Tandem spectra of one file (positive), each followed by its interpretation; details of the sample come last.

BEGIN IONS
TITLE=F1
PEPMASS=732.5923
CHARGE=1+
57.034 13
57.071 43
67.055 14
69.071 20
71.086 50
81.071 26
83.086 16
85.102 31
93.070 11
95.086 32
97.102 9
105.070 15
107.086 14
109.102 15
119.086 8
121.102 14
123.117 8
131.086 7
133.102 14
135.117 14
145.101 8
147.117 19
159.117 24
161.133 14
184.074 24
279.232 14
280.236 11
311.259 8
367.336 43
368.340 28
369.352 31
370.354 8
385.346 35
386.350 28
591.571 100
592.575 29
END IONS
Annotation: Ion formula probably C41H83NO7P+. This scan alone may not settle the call. Estimated probability 0.88. Eluted at 10.9 min.
Peak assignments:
591.571: C39H75O3+
385.346: C27H45O+
369.352: C27H45+
367.336: C27H43+
311.259: C19H35O3+
279.232: C18H31O2+
161.133: C12H17+
159.117: C12H15+
147.117: C11H15+
145.101: C11H13+
135.117: C10H15+
133.102: C10H13+
131.086: C10H11+
123.117: C9H15+
121.102: C9H13+
119.086: C9H11+
109.102: C8H13+
107.086: C8H11+
105.070: C8H9+
97.102: C7H13+
95.086: C7H11+
93.070: C7H9+
85.102: C6H13+
83.086: C6H11+
81.071: C6H9+
71.086: C5H11+
69.071: C5H9+
67.055: C5H7+
57.071: C4H9+
57.034: C3H5O+

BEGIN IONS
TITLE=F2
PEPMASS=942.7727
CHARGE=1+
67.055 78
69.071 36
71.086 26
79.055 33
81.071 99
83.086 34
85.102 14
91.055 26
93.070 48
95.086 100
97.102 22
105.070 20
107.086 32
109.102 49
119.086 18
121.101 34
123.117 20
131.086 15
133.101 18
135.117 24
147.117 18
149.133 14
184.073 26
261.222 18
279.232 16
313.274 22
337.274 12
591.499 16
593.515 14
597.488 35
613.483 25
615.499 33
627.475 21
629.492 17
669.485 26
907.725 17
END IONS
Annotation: Ion formula probably C58H104NO8+. Estimated probability 0.57. Eluted at 11.2 min.
Peak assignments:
627.475: C35H65NO8+•
615.499: C39H67O5+
613.483: C39H65O5+
597.488: C39H65O4+
593.515: C37H69O5+
591.499: C37H67O5+
337.274: C21H37O3+
313.274: C19H37O3+
279.232: C18H31O2+
261.222: C18H29O+
149.133: C11H17+
147.117: C11H15+
135.117: C10H15+
133.101: C10H13+
131.086: C10H11+
123.117: C9H15+
121.101: C9H13+
119.086: C9H11+
109.102: C8H13+
107.086: C8H11+
105.070: C8H9+
97.102: C7H13+
95.086: C7H11+
93.070: C7H9+
91.055: C7H7+
85.102: C6H13+
83.086: C6H11+
81.071: C6H9+
79.055: C6H7+
71.086: C5H11+
69.071: C5H9+
67.055: C5H7+

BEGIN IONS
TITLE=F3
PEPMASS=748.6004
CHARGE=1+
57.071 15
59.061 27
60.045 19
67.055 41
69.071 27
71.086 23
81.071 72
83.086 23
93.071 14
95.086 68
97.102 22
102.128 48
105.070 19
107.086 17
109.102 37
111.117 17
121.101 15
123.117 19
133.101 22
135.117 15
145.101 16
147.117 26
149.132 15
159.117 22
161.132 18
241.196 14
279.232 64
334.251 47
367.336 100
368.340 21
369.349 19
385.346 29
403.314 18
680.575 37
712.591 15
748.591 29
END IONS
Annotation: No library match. Formula: undetermined. Small ions: 159.117 C12H15+, 147.117 C11H15+, 145.101 C11H13+, 135.117 C10H15+, 133.101 C10H13+, 123.117 C9H15+, 121.101 C9H13+, 111.117 C8H15+, 109.102 C8H13+, 107.086 C8H11+, 105.070 C8H9+, 102.128 C6H16N+, 97.102 C7H13+, 95.086 C7H11+, 93.071 C7H9+, 83.086 C6H11+, 81.071 C6H9+, 71.086 C5H11+, 69.071 C5H9+, 67.055 C5H7+, 60.045 C2H6NO+, 59.061 C2H7N2+, 57.071 C4H9+. Eluted at 11.1 min.

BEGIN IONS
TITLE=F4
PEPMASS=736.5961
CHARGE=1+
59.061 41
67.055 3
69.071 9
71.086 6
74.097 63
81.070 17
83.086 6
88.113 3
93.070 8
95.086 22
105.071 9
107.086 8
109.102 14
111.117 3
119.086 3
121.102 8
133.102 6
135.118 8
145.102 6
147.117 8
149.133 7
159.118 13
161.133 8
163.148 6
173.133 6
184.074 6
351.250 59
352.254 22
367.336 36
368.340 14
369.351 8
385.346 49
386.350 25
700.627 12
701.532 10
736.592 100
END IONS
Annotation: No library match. Formula: undetermined. Small ions: 173.133 C13H17+, 163.148 C12H19+, 161.133 C12H17+, 159.118 C12H15+, 149.133 C11H17+, 147.117 C11H15+, 145.102 C11H13+, 135.118 C10H15+, 133.102 C10H13+, 121.102 C9H13+, 119.086 C9H11+, 111.117 C8H15+, 109.102 C8H13+, 107.086 C8H11+, 105.071 C8H9+, 95.086 C7H11+, 93.070 C7H9+, 88.113 C5H14N+, 83.086 C6H11+, 81.070 C6H9+, 74.097 C4H12N+, 71.086 C5H11+, 69.071 C5H9+, 67.055 C5H7+, 59.061 C2H7N2+. Eluted at 10.8 min.

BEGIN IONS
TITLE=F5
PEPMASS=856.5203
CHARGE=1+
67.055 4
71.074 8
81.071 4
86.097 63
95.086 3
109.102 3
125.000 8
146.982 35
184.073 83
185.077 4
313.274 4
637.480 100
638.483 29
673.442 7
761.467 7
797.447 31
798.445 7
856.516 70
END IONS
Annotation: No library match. Formula: undetermined. Precursor loses C3H9N to 797.447. Small ions: 86.097 C5H12N+. Eluted at 4.5 min.

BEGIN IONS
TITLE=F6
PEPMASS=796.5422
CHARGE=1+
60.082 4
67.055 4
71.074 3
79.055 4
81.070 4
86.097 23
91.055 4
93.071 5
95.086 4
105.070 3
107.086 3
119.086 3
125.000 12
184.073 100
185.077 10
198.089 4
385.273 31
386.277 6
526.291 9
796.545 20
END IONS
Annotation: Ion C44H79NO9P+, likely [M+H]+ of C44H78NO9P; structure open. Likely class: Glycerophospholipids. Estimated probability 0.78. Eluted at 6.4 min.
Peak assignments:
796.545: C44H79NO9P+ (precursor)
526.291: C27H45NO7P+
125.000: C2H6O4P+
93.071: C7H9+
91.055: C7H7+
86.097: C5H12N+
81.070: C6H9+
67.055: C5H7+

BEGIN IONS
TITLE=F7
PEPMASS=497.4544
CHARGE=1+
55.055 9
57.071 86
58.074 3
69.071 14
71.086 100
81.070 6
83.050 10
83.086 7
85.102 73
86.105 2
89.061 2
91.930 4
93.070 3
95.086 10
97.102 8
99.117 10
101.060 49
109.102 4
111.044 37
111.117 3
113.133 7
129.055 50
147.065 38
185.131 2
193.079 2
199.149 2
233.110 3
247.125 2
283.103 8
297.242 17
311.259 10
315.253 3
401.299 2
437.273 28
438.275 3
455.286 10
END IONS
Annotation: Ion formula C31H61O4+; adduct and structure open. Likely class: Fatty Acyls. This scan alone may not settle the call. Estimated probability 0.90. Eluted at 8.8 min.
Peak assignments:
311.259: C19H35O3+
297.242: C18H33O3+
147.065: C6H11O4+
129.055: C6H9O3+
113.133: C8H17+
111.044: C6H7O2+
101.060: C5H9O2+
99.117: C7H15+
97.102: C7H13+
95.086: C7H11+
85.102: C6H13+
83.086: C6H11+
83.050: C5H7O+
81.070: C6H9+
71.086: C5H11+
69.071: C5H9+
57.071: C4H9+
55.055: C4H7+

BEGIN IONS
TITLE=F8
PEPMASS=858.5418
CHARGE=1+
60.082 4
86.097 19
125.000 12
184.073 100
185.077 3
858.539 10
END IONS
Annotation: Ion formula probably C43H82NNaO12P+. Another ion of the same compound would help confirm this. Estimated probability 0.55. Eluted at 3.7 min.
Peak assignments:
86.097: C5H12N+

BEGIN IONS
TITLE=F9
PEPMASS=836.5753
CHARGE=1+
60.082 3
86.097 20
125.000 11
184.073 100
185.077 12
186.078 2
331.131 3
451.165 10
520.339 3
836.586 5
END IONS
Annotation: Ion formula probably C47H83NO9P+. Eluted at 8.0 min.
Peak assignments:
836.586: C47H83NO9P+ (precursor)
125.000: C2H6O4P+
86.097: C5H12N+

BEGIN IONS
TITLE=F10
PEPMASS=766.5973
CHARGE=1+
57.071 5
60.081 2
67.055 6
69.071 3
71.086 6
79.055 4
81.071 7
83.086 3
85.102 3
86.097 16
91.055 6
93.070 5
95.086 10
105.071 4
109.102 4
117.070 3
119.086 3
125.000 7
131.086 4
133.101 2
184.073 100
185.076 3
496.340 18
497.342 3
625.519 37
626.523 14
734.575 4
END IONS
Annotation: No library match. Formula: undetermined. Small ions: 95.086 C7H11+, 91.055 C7H7+, 86.097 C5H12N+, 81.071 C6H9+, 71.086 C5H11+, 67.055 C5H7+. Eluted at 7.7 min.

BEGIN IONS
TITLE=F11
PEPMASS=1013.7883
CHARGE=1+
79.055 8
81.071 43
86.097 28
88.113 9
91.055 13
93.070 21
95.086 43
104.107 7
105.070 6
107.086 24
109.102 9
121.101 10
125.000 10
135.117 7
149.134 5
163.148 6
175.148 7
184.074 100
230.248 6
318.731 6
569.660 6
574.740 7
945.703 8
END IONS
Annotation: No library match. Formula: undetermined. Small ions: 163.148 C12H19+, 149.134 C11H17+, 135.117 C10H15+, 121.101 C9H13+, 109.102 C8H13+, 107.086 C8H11+, 105.070 C8H9+, 104.107 C5H14NO+, 95.086 C7H11+, 93.070 C7H9+, 91.055 C7H7+, 88.113 C5H14N+, 86.097 C5H12N+, 81.071 C6H9+, 79.055 C6H7+. Eluted at 10.7 min.

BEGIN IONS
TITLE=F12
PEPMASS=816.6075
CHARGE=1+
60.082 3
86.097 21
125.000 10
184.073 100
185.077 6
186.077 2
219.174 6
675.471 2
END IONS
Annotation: Ion formula probably C45H87NO9P+. Eluted at 4.7 min.
Peak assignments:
219.174: C15H23O+
125.000: C2H6O4P+
86.097: C5H12N+

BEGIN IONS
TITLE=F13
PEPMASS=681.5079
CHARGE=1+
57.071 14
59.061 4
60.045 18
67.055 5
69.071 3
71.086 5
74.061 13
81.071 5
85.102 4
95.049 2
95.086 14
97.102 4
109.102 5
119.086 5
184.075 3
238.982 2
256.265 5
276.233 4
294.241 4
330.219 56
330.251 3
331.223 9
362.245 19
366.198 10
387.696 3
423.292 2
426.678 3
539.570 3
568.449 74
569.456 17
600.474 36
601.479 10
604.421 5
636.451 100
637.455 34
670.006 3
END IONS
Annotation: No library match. Formula: undetermined. Precursor loses C2H7N to 636.451. Small ions: 95.086 C7H11+, 81.071 C6H9+, 74.061 C3H8NO+, 60.045 C2H6NO+, 57.071 C4H9+. Eluted at 6.6 min.

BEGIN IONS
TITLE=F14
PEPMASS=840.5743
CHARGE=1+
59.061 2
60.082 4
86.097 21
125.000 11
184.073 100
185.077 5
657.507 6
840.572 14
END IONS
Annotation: A weak lead: PS 40:4, C46H82NO10P, [M+H]+. This spectrum alone may not be enough to confirm it. Estimated probability 0.56. Eluted at 3.5 min.
Peak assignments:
840.572: C46H83NO10P+ (precursor)
125.000: C2H6O4P+
86.097: C5H12N+
60.082: C3H10N+

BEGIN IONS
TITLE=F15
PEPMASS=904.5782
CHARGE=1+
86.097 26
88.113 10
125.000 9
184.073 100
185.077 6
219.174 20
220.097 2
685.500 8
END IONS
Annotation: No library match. Formula: undetermined. Small ions: 88.113 C5H14N+, 86.097 C5H12N+. Eluted at 3.5 min.

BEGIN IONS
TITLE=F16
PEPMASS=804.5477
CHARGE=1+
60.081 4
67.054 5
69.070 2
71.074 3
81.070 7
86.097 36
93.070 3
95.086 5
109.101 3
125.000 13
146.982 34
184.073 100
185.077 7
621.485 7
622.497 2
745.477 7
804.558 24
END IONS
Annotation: Ion formula probably C44H80NNaO8P+. Estimated probability 0.88. Eluted at 6.5 min.
Peak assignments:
804.558: C44H80NNaO8P+ (precursor)
745.477: C41H71NaO8P+
146.982: C2H5NaO4P+
95.086: C7H11+
86.097: C5H12N+
81.070: C6H9+
67.054: C5H7+

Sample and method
Sample origin: Homo sapiens
Material: plasma
Extract: chloroform/methanol (2:1)
Project: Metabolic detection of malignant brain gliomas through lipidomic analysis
